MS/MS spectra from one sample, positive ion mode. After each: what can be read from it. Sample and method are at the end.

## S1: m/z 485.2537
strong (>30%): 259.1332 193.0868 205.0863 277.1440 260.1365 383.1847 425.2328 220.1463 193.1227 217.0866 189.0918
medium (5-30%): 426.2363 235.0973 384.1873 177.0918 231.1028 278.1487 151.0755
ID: Ion C28H37O7+, likely [M+H]+ of C28H36O7; structure open. Retention 5.6 min.
Candidates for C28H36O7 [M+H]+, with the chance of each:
CCCc1c(OCCCOc2ccc(C(C)=O)c(OC)c2CCC)ccc2c1OC(C(=O)O)CC2: 0.39
not listed: 0.61
Peak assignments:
151.0755 C9H11O2+
177.0918 C11H13O2+
189.0918 C12H13O2+
193.0868 C11H13O3+
193.1227 C12H17O2+
205.0863 C12H13O3+
217.0866 C13H13O3+
220.1463 C14H20O2+•
231.1028 C14H15O3+
235.0973 C13H15O4+
259.1332 C16H19O3+
277.1440 C16H21O4+
425.2328 C26H33O5+ (loss of C2H4O2)

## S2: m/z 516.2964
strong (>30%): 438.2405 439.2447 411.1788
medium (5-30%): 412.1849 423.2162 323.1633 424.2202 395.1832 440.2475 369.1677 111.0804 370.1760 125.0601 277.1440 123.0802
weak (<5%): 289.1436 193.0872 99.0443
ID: Tentative composition C29H42NO7+. Retention 5.6 min.

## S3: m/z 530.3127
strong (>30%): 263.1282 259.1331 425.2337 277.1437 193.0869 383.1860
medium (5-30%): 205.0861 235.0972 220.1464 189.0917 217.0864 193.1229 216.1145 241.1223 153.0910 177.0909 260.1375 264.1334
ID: Ion C30H44NO7+, likely [M+NH4]+ of C30H40O7; structure open. Retention 5.6 min.
Peak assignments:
153.0910 C9H13O2+
177.0909 C11H13O2+
189.0917 C12H13O2+
193.0869 C11H13O3+
193.1229 C12H17O2+
205.0861 C12H13O3+
216.1145 C14H16O2+•
217.0864 C13H13O3+
220.1464 C14H20O2+•
235.0972 C13H15O4+
241.1223 C16H17O2+
259.1331 C16H19O3+
263.1282 C15H19O4+
277.1437 C16H21O4+
383.1860 C23H27O5+
425.2337 C26H33O5+

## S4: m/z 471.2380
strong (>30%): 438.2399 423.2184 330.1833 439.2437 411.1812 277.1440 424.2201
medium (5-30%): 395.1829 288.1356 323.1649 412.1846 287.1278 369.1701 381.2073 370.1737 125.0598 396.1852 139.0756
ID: Formula candidates: C27H35O7+ (71% of fragment height). Assuming C27H35O7+: fragments: 423.2184 C26H31O5+, 411.1812 C24H27O6+, 381.2073 C24H29O4+, 369.1701 C22H25O5+, 323.1649 C21H23O3+, 287.1278 C17H19O4+, 277.1440 C16H21O4+, 139.0756 C8H11O2+, 125.0598 C7H9O2+. Retention 5.6 min.

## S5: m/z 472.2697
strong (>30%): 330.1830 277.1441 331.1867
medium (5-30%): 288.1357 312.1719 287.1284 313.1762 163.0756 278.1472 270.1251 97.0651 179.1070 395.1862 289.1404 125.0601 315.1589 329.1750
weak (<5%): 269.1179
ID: Tentative composition C27H38NO6+. Retention 5.6 min.
Peak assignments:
97.0651 C6H9O+
125.0601 C7H9O2+
163.0756 C10H11O2+
179.1070 C11H15O2+
269.1179 C17H17O3+
277.1441 C16H21O4+
287.1284 C17H19O4+
288.1357 C17H20O4+•
312.1719 C20H24O3+•
315.1589 C19H23O4+
329.1750 C20H25O4+
330.1830 C20H26O4+•
395.1862 C24H27O5+ (loss of C3H11NO)

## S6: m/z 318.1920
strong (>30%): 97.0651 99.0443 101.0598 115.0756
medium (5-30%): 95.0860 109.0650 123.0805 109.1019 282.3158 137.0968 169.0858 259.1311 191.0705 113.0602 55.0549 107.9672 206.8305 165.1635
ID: Ion C15H28NO6+, likely [M+NH4]+ of C15H24O6; structure open. Retention 5.6 min.
Candidates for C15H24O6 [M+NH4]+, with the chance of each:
CC=COC1C(C2COC(C)(C)O2)OC2OC(C)(C)OC21: 0.11
not listed: 0.89
Peak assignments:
55.0549 C4H7+
95.0860 C7H11+
97.0651 C6H9O+
99.0443 C5H7O2+
101.0598 C5H9O2+
109.0650 C7H9O+
109.1019 C8H13+
113.0602 C6H9O2+
115.0756 C6H11O2+
137.0968 C9H13O+
165.1635 C12H21+
169.0858 C9H13O3+

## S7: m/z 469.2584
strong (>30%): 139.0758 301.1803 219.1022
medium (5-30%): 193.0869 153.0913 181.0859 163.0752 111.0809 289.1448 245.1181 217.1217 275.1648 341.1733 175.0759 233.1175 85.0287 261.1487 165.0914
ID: Tentative composition C28H37O6+. A better scan would help confirm this. Retention 5.7 min.
Peak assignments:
85.0287 C4H5O2+
111.0809 C7H11O+
139.0758 C8H11O2+
153.0913 C9H13O2+
163.0752 C10H11O2+
165.0914 C10H13O2+
175.0759 C11H11O2+
181.0859 C10H13O3+
193.0869 C11H13O3+
219.1022 C13H15O3+
233.1175 C14H17O3+
245.1181 C15H17O3+
261.1487 C16H21O3+
275.1648 C17H23O3+
289.1448 C17H21O4+
301.1803 C19H25O3+

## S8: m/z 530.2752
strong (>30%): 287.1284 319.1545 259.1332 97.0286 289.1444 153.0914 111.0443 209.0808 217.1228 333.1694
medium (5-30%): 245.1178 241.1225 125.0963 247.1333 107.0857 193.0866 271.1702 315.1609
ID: Tentative composition C29H40NO8+. Retention 5.7 min.
Peak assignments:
97.0286 C5H5O2+
107.0857 C8H11+
111.0443 C6H7O2+
125.0963 C8H13O+
153.0914 C9H13O2+
193.0866 C11H13O3+
209.0808 C11H13O4+
217.1228 C14H17O2+
241.1225 C16H17O2+
245.1178 C15H17O3+
247.1333 C15H19O3+
259.1332 C16H19O3+
271.1702 C18H23O2+
287.1284 C17H19O4+
289.1444 C17H21O4+
315.1609 C19H23O4+
319.1545 C18H23O5+
333.1694 C19H25O5+

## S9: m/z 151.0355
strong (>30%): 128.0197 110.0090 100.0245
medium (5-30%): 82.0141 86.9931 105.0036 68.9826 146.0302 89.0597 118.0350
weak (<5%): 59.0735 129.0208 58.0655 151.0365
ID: Probably not a sample metabolite as such: magnesium adduct ion, MgC5H7N2O2+. Retention 5.7 min.

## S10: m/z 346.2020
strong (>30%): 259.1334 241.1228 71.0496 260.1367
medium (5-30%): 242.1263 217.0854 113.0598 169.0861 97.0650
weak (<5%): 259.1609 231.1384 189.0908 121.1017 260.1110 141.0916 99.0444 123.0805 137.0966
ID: Tentative composition C20H28NO4+. Retention 5.7 min.
Candidates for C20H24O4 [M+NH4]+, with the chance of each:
(4-butanoyloxy-2,3-dimethylnaphthalen-1-yl) butanoate, CCCC(=O)Oc1c(C)c(C)c(OC(=O)CCC)c2ccccc12: 0.07
Cc1c(C)c(OC(=O)C(C)C)c2ccccc2c1OC(=O)C(C)C: 0.06
CCc1cc(OC(=O)C(C)C)c2ccccc2c1OC(=O)C(C)C: 0.03
not listed: 0.84
Peak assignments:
71.0496 C4H7O+
97.0650 C6H9O+
113.0598 C6H9O2+
169.0861 C9H13O3+
189.0908 C12H13O2+
231.1384 C15H19O2+
241.1228 C16H17O2+
259.1334 C16H19O3+ (loss of C4H9NO)

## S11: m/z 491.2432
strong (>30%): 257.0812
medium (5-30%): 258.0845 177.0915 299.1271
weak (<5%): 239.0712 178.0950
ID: Ion C30H35O6+, likely [M+H]+ of C30H34O6; structure open. Retention 5.8 min.
Peak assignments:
177.0915 C11H13O2+
239.0712 C15H11O3+
257.0812 C15H13O4+

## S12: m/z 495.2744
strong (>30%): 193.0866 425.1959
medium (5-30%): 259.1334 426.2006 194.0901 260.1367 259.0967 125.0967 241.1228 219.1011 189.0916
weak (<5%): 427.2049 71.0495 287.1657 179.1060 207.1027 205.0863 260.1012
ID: Tentative composition C30H39O6+. This ion alone may not settle the call. Retention 5.8 min.
Peak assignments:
71.0495 C4H7O+
125.0967 C8H13O+
189.0916 C12H13O2+
193.0866 C11H13O3+
241.1228 C16H17O2+
259.0967 C15H15O4+
259.1334 C16H19O3+
425.1959 C25H29O6+ (loss of C5H10)

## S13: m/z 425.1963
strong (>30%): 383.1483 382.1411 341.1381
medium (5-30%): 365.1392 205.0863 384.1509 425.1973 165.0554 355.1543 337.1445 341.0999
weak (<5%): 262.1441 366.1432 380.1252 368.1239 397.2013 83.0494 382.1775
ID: Tentative composition C25H29O6+. Retention 5.8 min.
Peak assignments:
165.0554 C9H9O3+
205.0863 C12H13O3+
337.1445 C21H21O4+ (loss of C4H8O2)
341.1381 C20H21O5+ (loss of C5H8O)
355.1543 C21H23O5+ (loss of C4H6O)
365.1392 C22H21O5+ (loss of C3H8O)
382.1411 C22H22O6+•
425.1973 C25H29O6+ precursor

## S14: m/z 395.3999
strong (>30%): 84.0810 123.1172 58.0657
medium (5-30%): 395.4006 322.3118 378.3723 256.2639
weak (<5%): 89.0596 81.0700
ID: Likely N-(2,2,6,6-tetramethylpiperidin-4-yl)hexadecanamide, CCCCCCCCCCCCCCCC(=O)NC1CC(C)(C)NC(C)(C)C1 or a close isomer (C25H50N2O, [M+H]+). Likely class: Fatty Acyls. Retention 5.8 min.
Candidates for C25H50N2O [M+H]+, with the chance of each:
N-(2,2,6,6-tetramethylpiperidin-4-yl)hexadecanamide, CCCCCCCCCCCCCCCC(=O)NC1CC(C)(C)NC(C)(C)C1: 0.71
not listed: 0.29
Peak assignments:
58.0657 C3H8N+
84.0810 C5H10N+
123.1172 C9H15+
256.2639 C16H34NO+
322.3118 C21H40NO+ (loss of C4H11N)
395.4006 C25H51N2O+ precursor

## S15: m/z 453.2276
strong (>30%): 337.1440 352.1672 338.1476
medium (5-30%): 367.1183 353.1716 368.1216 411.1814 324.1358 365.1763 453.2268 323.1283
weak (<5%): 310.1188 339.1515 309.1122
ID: Ion C27H33O6+, likely [M+H]+ of C27H32O6; structure open. Retention 5.9 min.
Peak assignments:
323.1283 C20H19O4+
337.1440 C21H21O4+
352.1672 C22H24O4+•
365.1763 C23H25O4+ (loss of C4H8O2)
367.1183 C21H19O6+ (loss of C6H14)
411.1814 C24H27O6+ (loss of C3H6)
453.2268 C27H33O6+ precursor

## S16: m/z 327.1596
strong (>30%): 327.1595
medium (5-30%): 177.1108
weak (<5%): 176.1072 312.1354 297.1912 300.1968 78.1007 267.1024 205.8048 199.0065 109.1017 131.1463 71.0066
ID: Tentative composition C20H23O4+. A better scan would help confirm this. Retention 5.9 min.

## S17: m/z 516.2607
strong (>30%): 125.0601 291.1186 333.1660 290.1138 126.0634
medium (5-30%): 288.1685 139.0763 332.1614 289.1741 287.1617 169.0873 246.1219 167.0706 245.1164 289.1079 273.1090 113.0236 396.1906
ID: Small ions: 139.0763 C8H11O2+, 125.0601 C7H9O2+, 113.0236 C5H5O3+. Retention 5.9 min.

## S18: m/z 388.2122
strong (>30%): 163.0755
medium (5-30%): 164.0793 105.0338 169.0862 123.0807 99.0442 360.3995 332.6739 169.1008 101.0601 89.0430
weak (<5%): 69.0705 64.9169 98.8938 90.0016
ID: Tentative composition C22H30NO5+. Retention 6.0 min.
Peak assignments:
69.0705 C5H9+
99.0442 C5H7O2+
101.0601 C5H9O2+
105.0338 C7H5O+
163.0755 C10H11O2+
169.0862 C9H13O3+
169.1008 C13H13+

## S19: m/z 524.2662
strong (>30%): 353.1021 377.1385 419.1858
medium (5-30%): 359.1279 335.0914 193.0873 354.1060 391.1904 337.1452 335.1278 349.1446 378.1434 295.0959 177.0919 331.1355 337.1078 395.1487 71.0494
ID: Small ions: 71.0494 C4H7O+. Retention 6.0 min.

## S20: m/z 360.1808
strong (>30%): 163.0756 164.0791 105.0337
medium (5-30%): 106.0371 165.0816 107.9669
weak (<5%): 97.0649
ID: Likely Di(propylene glycol) dibenzoate, CC(COCC(C)OC(=O)c1ccccc1)OC(=O)c1ccccc1 or a close isomer (C20H22O5, [M+NH4]+). Some main peaks are unassigned, so the spectrum may be mixed. Retention 6.0 min.

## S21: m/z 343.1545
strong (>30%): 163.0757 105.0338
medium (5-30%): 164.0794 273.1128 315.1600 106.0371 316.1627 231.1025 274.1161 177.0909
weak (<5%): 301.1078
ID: Tentatively Di(propylene glycol) dibenzoate, CC(COCC(C)OC(=O)c1ccccc1)OC(=O)c1ccccc1 (C20H22O5, [M+H]+). Likely class: Benzene and substituted derivatives. Retention 6.0 min.
Candidates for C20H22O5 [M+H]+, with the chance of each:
Di(propylene glycol) dibenzoate, CC(COCC(C)OC(=O)c1ccccc1)OC(=O)c1ccccc1: 0.59
2-(2-benzoyloxypropoxy)propyl benzoate, CC(COC(=O)c1ccccc1)OCC(C)OC(=O)c1ccccc1: 0.11
3-(3-benzoyloxypropoxy)propyl benzoate, O=C(OCCCOCCCOC(=O)c1ccccc1)c1ccccc1: 0.10
2-(1-benzoyloxypropan-2-yloxy)propyl benzoate, CC(COC(=O)c1ccccc1)OC(C)COC(=O)c1ccccc1: 0.09
not listed: 0.11
Peak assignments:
105.0338 C7H5O+
163.0757 C10H11O2+
177.0909 C11H13O2+
231.1025 C14H15O3+
273.1128 C16H17O4+ (loss of C4H6O)
315.1600 C19H23O4+ (loss of CO)

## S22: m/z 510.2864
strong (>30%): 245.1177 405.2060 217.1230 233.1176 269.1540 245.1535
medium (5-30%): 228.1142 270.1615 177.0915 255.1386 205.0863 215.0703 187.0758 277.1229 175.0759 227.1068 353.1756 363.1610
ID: No confident match or formula. Retention 6.1 min.

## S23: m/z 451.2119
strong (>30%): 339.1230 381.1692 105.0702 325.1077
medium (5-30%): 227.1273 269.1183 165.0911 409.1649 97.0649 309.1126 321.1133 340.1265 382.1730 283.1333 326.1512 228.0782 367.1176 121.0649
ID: Tentative composition C27H31O6+. Retention 6.1 min.
Peak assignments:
97.0649 C6H9O+
105.0702 C8H9+
121.0649 C8H9O+
165.0911 C10H13O2+
269.1183 C17H17O3+
283.1333 C18H19O3+
309.1126 C19H17O4+
321.1133 C20H17O4+
325.1077 C19H17O5+
339.1230 C20H19O5+
367.1176 C21H19O6+ (loss of C6H12)
409.1649 C24H25O6+ (loss of C3H6)

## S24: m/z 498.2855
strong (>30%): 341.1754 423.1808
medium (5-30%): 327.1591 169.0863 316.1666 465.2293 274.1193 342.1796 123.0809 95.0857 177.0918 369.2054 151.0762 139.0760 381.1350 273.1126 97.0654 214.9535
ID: Small ions: 151.0762 C9H11O2+, 139.0760 C8H11O2+, 97.0654 C6H9O+, 95.0857 C7H11+. Retention 6.1 min.

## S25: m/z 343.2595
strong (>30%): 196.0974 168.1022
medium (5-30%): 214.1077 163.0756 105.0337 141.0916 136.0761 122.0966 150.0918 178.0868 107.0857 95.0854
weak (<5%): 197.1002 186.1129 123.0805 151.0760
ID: Ion C18H35N2O4+, likely [M+NH4]+ of C18H31NO4; structure open. Retention 6.1 min.
Peak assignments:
95.0854 C7H11+
105.0337 C7H5O+
107.0857 C8H11+
122.0966 C8H12N+
136.0761 C8H10NO+
141.0916 C8H13O2+
150.0918 C9H12NO+
163.0756 C10H11O2+
168.1022 C9H14NO2+
178.0868 C10H12NO2+
186.1129 C9H16NO3+
214.1077 C10H16NO4+

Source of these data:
Species: Homo sapiens
Mass spectrometer: Q Exactive
Treatment: peroxymonosulfate bleaching
Material: tooth crown (enamel and dentin)
Method: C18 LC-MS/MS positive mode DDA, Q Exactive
Data set: phase 3 300 human teeth samples
MassIVE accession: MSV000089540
